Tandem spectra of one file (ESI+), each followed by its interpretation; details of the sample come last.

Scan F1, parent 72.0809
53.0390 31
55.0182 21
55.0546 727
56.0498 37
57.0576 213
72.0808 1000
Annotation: The ion is C4H10N+. Possibly formed in the source. Estimated probability 1.00. It comes off at 2.1 min.
Peak assignments: m/z 55.0546 C4H7+ loss of NH3 | m/z 56.0498 C3H6N+ loss of CH4 | m/z 72.0808 precursor

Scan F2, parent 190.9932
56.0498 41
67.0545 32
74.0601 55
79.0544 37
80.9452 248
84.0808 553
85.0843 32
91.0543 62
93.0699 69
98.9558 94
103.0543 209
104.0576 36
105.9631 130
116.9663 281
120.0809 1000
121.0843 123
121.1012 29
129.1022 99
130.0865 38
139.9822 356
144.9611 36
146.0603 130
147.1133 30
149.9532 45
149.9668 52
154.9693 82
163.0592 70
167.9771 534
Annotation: Reads as inorganic or metal-containing ion. A better scan would help confirm this. Estimated probability 0.78. It comes off at 2.1 min.

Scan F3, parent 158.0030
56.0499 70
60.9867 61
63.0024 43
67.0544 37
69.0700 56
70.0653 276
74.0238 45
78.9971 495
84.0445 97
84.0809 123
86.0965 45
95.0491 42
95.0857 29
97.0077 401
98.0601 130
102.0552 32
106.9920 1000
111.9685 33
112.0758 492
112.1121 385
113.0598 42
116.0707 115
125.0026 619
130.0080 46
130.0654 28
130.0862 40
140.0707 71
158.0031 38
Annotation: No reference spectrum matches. No formula scored well. It comes off at 2.1 min.

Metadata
Sample origin: Mus musculus
Mass spectrometer: Q Exactive
Treatment: Trypanosoma cruzi infection
Material: small intestine tissue
Distance from anus: 15 cm
Health: Chagas disease
Setting: ileum
Method: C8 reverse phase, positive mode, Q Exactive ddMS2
Time: 89 days post infection
Project: Mice GIMap Small-Intestine Positive
